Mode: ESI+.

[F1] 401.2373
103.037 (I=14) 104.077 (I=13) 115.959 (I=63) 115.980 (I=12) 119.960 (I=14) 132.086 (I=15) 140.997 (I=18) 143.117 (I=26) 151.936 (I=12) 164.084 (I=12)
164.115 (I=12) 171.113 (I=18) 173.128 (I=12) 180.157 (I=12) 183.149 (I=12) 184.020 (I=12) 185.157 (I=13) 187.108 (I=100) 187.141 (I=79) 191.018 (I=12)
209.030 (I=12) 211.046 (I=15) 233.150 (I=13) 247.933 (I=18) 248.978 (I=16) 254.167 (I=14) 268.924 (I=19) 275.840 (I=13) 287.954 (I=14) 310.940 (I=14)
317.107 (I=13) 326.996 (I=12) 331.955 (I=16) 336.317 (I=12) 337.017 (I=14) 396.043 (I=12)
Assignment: Best ion formula, uncertain: C18H33N4O6+. A better scan would help confirm this. Much of the strong signal is not assigned to this ion. Eluted at 1.3 min.

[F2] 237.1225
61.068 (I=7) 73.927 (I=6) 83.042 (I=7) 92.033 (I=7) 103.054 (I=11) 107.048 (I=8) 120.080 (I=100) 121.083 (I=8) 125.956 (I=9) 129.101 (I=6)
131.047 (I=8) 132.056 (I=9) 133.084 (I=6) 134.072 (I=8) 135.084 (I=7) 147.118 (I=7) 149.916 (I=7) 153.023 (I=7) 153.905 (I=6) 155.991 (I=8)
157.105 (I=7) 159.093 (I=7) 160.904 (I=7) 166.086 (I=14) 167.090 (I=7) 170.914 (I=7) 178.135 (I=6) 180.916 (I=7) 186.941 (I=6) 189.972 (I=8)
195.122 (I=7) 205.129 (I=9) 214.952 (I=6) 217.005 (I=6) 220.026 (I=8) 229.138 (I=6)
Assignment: Likely formula C12H16N2O3 ([M+H]+, ion C12H17N2O3+). Likely class: Carboxylic acids and derivatives. Eluted at 1.1 min.
Assigned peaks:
- 103.054 = C8H7+ (C4H10N2O3 lost)
- 107.048 = C7H7O+ (C5H10N2O2 lost)
- 120.080 = C8H10N+ (C4H7NO3 lost)
- 129.101 = C6H13N2O+ (C6H4O2 lost)
- 166.086 = C9H12NO2+ (C3H5NO lost)
Structure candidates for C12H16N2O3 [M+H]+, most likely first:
- beta-Ala-Phe, NCCC(=O)NC(Cc1ccccc1)C(=O)O (0.40)
- Ala-phe, CC(N)C(=O)NC(Cc1ccccc1)C(=O)O (0.07)
- 2-(ethylcarbamoylamino)-3-phenylpropanoic acid, CCNC(=O)NC(Cc1ccccc1)C(=O)O (0.03)
- none of these (0.50)

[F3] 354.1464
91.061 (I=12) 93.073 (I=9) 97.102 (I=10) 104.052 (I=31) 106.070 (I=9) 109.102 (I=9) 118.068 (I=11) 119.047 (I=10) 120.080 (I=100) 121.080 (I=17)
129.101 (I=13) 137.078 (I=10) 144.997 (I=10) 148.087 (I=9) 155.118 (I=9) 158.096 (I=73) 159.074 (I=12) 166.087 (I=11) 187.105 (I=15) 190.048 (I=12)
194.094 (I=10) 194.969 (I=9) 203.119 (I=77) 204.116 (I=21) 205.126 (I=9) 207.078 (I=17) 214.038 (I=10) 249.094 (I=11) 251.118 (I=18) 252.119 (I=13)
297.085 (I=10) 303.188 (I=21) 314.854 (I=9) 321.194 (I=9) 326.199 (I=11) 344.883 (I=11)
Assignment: [M+H]+ of C16H23N3O4S; a weak lead is Phe-Met-Gly, CSCCC(NC(=O)C(N)Cc1ccccc1)C(=O)NCC(=O)O or something close to it. Eluted at 2.0 min.
Assigned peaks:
- 104.052 = C4H10NS+
- 109.102 = C8H13+
- 118.068 = C5H12NS+
- 120.080 = C8H10N+
- 129.101 = C6H13N2O+
- 148.087 = C8H10N3+
- 155.118 = C8H15N2O+ (C8H9NO3S lost)
- 158.096 = C11H12N+ (C5H12N2O4S lost)
- 190.048 = C10H8NO3+ (C6H16N2OS lost)
- 194.094 = C6H16N3O2S+ (C10H8O2 lost)
- 204.116 = C8H18N3OS+ (C8H6O3 lost)
- 249.094 = C14H17O2S+ (C2H7N3O2 lost)
- 251.118 = C16H15N2O+ (H9NO3S lost)
Structure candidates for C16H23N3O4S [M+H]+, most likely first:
- Phe-Met-Gly, CSCCC(NC(=O)C(N)Cc1ccccc1)C(=O)NCC(=O)O (0.23)
- Met-Phe-Gly, CSCCC(N)C(=O)NC(Cc1ccccc1)C(=O)NCC(=O)O (0.15)
- Phe-Gly-Met, CSCCC(NC(=O)CNC(=O)C(N)Cc1ccccc1)C(=O)O (0.10)
- Gly-Phe-Met, CSCCC(NC(=O)C(Cc1ccccc1)NC(=O)CN)C(=O)O (0.04)
- none of these (0.48)

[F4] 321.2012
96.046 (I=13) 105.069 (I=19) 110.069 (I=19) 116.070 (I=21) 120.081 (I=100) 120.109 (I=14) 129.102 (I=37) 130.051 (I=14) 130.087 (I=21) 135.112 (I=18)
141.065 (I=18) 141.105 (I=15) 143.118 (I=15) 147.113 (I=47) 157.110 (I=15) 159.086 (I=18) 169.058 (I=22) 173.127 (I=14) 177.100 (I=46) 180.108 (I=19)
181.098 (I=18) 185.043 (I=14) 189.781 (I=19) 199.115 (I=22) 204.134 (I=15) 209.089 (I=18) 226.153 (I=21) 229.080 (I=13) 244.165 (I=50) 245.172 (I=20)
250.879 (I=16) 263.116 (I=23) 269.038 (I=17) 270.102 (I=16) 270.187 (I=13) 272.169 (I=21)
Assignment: By mass alone: 135.112 C5H15N2O2+, 129.102 C6H13N2O+, 120.081 C8H10N+, 116.070 C5H10NO2+, 105.069 C8H9+. Often a marker: 120.081 (phenylalanine immonium); isomers are possible. Ranked ion formulas (unconfirmed): C14H29N2O6+ (score 0.11, explains 54%). Eluted at 1.0 min.

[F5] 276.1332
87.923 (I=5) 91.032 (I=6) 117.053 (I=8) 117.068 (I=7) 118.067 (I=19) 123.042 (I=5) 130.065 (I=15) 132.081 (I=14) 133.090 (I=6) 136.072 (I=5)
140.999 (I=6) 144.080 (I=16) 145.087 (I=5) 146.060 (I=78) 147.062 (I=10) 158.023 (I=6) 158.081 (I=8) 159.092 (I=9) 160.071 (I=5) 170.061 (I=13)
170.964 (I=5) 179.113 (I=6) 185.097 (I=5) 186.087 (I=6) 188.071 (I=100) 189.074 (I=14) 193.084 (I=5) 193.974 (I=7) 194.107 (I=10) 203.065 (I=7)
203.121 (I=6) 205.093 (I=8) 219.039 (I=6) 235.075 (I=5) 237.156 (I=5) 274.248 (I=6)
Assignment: Likely formula C14H17N3O3 ([M+H]+, ion C14H18N3O3+). A better scan would help confirm this. Eluted at 2.1 min.
Assigned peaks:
- 117.053 = C5H9O3+ (C9H9N3 lost)
- 130.065 = C9H8N+ (C5H10N2O3 lost)
- 144.080 = C10H10N+ (C4H8N2O3 lost)
- 146.060 = C9H8NO+ (C5H10N2O2 lost)
- 158.081 = C7H12NO3+ (C7H6N2 lost)
- 160.071 = C5H10N3O3+ (C9H8 lost)
- 186.087 = C7H12N3O3+ (C7H6 lost)
- 188.071 = C11H10NO2+ (C3H8N2O lost)
Structure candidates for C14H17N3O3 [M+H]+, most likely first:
- Alanyl-tryptophan, CC(N)C(=O)NC(Cc1c[nH]c2ccccc12)C(=O)O (0.25)
- 2-(3-aminopropanoylamino)-3-(1H-indol-3-yl)propanoic acid, NCCC(=O)NC(Cc1c[nH]c2ccccc12)C(=O)O (in silico) (0.05)
- tryptophylalanine, CC(NC(=O)C(N)Cc1c[nH]c2ccccc12)C(=O)O (0.03)
- 2-(ethylcarbamoylamino)-3-(1H-indol-3-yl)propanoic acid, CCNC(=O)NC(Cc1c[nH]c2ccccc12)C(=O)O (0.03)
- none of these (0.64)

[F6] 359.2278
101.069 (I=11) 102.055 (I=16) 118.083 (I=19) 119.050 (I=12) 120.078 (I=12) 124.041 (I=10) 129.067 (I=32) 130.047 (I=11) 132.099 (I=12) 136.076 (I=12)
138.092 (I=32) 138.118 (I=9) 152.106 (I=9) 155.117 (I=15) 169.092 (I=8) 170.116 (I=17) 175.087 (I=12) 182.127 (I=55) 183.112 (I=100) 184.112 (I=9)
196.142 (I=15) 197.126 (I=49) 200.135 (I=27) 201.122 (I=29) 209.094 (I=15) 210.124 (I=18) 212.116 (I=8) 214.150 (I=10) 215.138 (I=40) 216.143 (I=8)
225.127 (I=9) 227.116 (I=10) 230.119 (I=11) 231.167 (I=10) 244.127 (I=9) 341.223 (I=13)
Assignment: Best ion formula, uncertain: C16H31N4O5+. Eluted at 2.1 min.
Assigned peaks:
- 102.055 = C4H8NO2+
- 136.076 = C8H10NO+
- 152.106 = C9H14NO+
- 155.117 = C8H15N2O+
- 170.116 = C9H16NO2+ (C7H15N3O3 lost)
- 175.087 = C10H11N2O+ (C6H20N2O4 lost)
- 182.127 = C9H16N3O+ (C7H15NO4 lost)
- 183.112 = C9H15N2O2+ (C7H16N2O3 lost)
- 184.112 = C13H14N+ (C3H17N3O5 lost)
- 201.122 = C9H17N2O3+ (C7H14N2O2 lost)
- 210.124 = C10H16N3O2+ (C6H15NO3 lost)
- 215.138 = C10H19N2O3+ (C6H12N2O2 lost)
- 227.116 = C14H15N2O+ (C2H16N2O4 lost)
- 244.127 = C10H18N3O4+ (C6H13NO lost)

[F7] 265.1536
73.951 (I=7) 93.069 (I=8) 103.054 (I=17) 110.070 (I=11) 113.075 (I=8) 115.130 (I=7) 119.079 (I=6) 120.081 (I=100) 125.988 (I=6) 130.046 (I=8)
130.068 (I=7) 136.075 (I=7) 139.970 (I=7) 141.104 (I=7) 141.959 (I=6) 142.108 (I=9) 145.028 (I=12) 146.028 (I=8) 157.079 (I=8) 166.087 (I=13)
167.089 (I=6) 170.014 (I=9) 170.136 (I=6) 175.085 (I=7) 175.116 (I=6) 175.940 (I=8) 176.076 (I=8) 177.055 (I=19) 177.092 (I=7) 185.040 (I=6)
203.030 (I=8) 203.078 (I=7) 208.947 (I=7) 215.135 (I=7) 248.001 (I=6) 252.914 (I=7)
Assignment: Likely formula C14H20N2O3 ([M+H]+, ion C14H21N2O3+). Likely class: Carboxylic acids and derivatives. Eluted at 2.0 min.
Assigned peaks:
- 93.069 = C7H9+ (C7H12N2O3 lost)
- 103.054 = C8H7+ (C6H14N2O3 lost)
- 120.081 = C8H10N+ (C6H11NO3 lost)
- 136.075 = C8H10NO+ (C6H11NO2 lost)
- 145.028 = C9H5O2+ (C5H16N2O lost)

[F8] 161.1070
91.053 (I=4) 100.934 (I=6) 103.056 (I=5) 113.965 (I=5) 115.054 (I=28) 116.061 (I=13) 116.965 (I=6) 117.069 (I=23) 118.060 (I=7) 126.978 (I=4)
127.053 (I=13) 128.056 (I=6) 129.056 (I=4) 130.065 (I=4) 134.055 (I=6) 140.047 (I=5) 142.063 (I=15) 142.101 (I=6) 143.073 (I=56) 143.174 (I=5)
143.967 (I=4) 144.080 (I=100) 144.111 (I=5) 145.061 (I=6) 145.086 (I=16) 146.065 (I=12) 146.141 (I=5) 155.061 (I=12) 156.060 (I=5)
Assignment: Likely Tryptamine, NCCc1c[nH]c2ccccc12 (C10H12N2, [M+H]+). Likely class: Indoles and derivatives. Eluted at 1.5 min.
Assigned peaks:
- 91.053 = C7H7+ (C3H6N2 lost)
- 115.054 = C9H7+ (CH6N2 lost)
- 116.061 = C9H8+•
- 117.069 = C9H9+ (CH4N2 lost)
- 143.073 = C10H9N+•
- 144.080 = C10H10N+ (NH3 lost)
Structure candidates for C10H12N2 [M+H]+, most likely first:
- Tryptamine, NCCc1c[nH]c2ccccc12 (0.81)
- none of these (0.19)

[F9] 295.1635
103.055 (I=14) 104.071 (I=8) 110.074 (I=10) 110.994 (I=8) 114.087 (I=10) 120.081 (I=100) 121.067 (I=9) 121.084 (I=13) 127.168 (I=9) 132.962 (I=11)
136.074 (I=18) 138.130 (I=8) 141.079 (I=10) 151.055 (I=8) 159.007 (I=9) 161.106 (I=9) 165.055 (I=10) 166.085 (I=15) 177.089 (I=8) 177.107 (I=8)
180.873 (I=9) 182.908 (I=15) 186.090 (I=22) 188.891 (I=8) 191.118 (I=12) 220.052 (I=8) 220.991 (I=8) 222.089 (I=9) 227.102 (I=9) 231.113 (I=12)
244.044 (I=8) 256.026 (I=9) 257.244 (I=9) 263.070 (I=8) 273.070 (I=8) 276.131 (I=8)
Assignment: Best ion formula, uncertain: C15H23N2O4+. A better scan would help confirm this. Eluted at 1.1 min.
Assigned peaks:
- 103.055 = C8H7+ (C7H16N2O4 lost)
- 104.071 = C4H10NO2+ (C11H13NO2 lost)
- 120.081 = C8H10N+ (C7H13NO4 lost)
- 161.106 = C10H13N2+ (C5H10O4 lost)
- 166.085 = C9H12NO2+ (C6H11NO2 lost)
- 186.090 = C12H12NO+ (C3H11NO3 lost)
- 191.118 = C11H15N2O+ (C4H8O3 lost)
- 227.102 = C10H15N2O4+ (C5H8 lost)
- 231.113 = C13H15N2O2+ (C2H8O2 lost)

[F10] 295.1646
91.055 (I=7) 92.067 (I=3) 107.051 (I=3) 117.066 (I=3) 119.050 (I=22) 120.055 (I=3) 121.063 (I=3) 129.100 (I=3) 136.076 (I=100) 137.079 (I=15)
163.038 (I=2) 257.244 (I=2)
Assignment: Likely formula C15H22N2O4 ([M+H]+, ion C15H23N2O4+). Likely class: Carboxylic acids and derivatives. A better scan would help confirm this. Eluted at 2.0 min.
Assigned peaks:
- 119.050 = C8H7O+ (C7H16N2O3 lost)
- 136.076 = C8H10NO+ (C7H13NO3 lost)

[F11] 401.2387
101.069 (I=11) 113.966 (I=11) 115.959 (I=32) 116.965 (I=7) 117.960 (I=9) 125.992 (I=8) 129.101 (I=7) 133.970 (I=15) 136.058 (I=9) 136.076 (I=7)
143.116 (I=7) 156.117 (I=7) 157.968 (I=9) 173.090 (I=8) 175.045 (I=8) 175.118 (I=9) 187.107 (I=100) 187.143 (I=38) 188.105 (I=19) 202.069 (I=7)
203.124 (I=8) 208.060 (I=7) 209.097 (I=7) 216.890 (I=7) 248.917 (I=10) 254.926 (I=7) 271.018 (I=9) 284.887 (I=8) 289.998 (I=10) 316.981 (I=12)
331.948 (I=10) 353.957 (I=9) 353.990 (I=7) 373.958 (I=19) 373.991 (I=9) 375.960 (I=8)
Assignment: Likely formula C18H32N4O6 ([M+H]+, ion C18H33N4O6+). Eluted at 1.4 min.
Assigned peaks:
- 125.992 = C3N3O3+
- 129.101 = C6H13N2O+
- 175.045 = C4H7N4O4+
- 175.118 = C6H15N4O2+
- 187.107 = C8H15N2O3+
- 187.143 = C9H19N2O2+
- 188.105 = C12H14NO+
- 208.060 = C10H10NO4+ (C8H23N3O2 lost)
- 209.097 = C15H13O+ (C3H20N4O5 lost)
Structure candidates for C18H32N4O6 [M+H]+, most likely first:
- CCC(C)C(NC(=O)C(N)C(C)O)C(=O)N1CCCC1C(=O)NC(C)C(=O)O (in silico) (0.06)
- CC(C)CC(NC(=O)C(N)C(C)O)C(=O)N1CCCC1C(=O)NC(C)C(=O)O (in silico) (0.04)
- none of these (0.90)

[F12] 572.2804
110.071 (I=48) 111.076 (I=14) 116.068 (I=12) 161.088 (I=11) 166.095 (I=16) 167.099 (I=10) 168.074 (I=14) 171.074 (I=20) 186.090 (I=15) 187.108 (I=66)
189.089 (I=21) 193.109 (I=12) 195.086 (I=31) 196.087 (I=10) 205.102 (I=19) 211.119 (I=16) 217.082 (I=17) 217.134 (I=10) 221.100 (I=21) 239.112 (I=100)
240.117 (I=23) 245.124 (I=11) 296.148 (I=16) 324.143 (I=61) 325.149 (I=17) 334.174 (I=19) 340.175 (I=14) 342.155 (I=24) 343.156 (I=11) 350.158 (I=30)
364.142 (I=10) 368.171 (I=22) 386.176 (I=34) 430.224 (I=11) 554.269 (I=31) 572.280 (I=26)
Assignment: Likely formula C27H37N7O7 ([M+H]+, ion C27H38N7O7+). Likely class: Polypeptides. A better scan would help confirm this. Eluted at 2.1 min.
Assigned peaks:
- 110.071 = C5H8N3+
- 171.074 = C5H9N5O2+•
- 186.090 = C12H12NO+
- 187.108 = C8H15N2O3+
- 189.089 = C12H13O2+
- 193.109 = C9H13N4O+
- 211.119 = C9H15N4O2+
- 245.124 = C9H17N4O4+
- 296.148 = C15H22NO5+
- 334.174 = C17H24N3O4+
- 364.142 = C24H18N3O+
- 430.224 = C25H28N5O2+ (C2H10N2O5 lost)
- 554.269 = C27H36N7O6+ (H2O lost)
- 572.280 = C27H38N7O7+ precursor
Structure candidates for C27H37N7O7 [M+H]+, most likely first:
- CC(NC(=O)C1CCCN1C(=O)C(Cc1ccccc1)NC(=O)C(NC(=O)C(N)Cc1cnc[nH]1)C(C)O)C(=O)O (in silico) (0.19)
- none of these (0.81)

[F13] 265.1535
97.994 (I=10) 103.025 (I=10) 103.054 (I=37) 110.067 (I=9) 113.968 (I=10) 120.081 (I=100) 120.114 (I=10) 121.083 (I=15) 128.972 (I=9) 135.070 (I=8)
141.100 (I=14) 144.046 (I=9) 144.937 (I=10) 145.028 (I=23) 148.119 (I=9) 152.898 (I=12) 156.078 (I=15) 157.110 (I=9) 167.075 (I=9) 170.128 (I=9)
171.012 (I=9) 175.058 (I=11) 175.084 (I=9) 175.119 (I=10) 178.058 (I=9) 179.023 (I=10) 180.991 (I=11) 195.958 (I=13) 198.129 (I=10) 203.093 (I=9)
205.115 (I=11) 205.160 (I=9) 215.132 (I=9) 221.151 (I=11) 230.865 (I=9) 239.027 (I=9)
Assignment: Best ion formula, uncertain: C14H21N2O3+. Eluted at 2.0 min.
Assigned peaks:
- 103.054 = C8H7+ (C6H14N2O3 lost)
- 120.081 = C8H10N+ (C6H11NO3 lost)
- 145.028 = C9H5O2+ (C5H16N2O lost)

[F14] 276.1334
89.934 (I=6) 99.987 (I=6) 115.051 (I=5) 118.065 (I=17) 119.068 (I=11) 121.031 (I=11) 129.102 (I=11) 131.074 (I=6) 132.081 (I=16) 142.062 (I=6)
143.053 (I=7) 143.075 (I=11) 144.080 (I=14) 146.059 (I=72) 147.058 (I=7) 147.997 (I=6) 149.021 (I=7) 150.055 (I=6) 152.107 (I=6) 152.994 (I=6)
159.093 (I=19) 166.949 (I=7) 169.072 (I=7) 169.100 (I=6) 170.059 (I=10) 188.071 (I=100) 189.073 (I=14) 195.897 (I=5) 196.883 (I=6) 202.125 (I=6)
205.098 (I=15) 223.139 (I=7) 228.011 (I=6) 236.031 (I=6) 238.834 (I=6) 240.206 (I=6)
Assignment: Best ion formula, uncertain: C14H18N3O3+. A better scan would help confirm this. Eluted at 2.1 min.

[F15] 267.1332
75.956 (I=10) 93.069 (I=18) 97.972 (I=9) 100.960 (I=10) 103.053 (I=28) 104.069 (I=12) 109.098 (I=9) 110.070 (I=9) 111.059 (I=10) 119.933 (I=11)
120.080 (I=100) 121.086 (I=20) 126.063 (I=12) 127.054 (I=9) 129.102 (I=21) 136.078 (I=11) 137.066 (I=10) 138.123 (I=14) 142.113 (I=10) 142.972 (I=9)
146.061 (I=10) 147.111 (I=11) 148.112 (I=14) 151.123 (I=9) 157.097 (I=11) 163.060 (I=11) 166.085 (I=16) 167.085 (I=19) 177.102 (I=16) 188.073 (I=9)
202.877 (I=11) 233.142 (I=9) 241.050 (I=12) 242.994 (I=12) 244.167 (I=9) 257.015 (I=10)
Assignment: Likely formula C13H18N2O4 ([M+H]+, ion C13H19N2O4+). Likely class: Carboxylic acids and derivatives. Eluted at 0.9 min.
Assigned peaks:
- 93.069 = C7H9+ (C6H10N2O4 lost)
- 103.053 = C8H7+ (C5H12N2O4 lost)
- 120.080 = C8H10N+ (C5H9NO4 lost)
- 127.054 = C10H7+ (C3H12N2O4 lost)
- 129.102 = C6H13N2O+ (C7H6O3 lost)
- 147.111 = C6H15N2O2+ (C7H4O2 lost)
- 148.112 = C10H14N+ (C3H5NO4 lost)
- 151.123 = C9H15N2+ (C4H4O4 lost)
- 157.097 = C7H13N2O2+ (C6H6O2 lost)
- 166.085 = C9H12NO2+ (C4H7NO2 lost)
- 177.102 = C10H13N2O+ (C3H6O3 lost)

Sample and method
Source: Homo sapiens
MS platform: maXis
Preparation in this study: C18 reversed-phase LC-MS/MS, positive polarity, maXis instrument.
Sample metadata: material: stool; method: C18 LC-MS/MS, positive mode, maXis; clinical group: inflammatory bowel disease
Project: IBD Biobank Stool Samples - C18-LC-MS/MS Positive Polarity
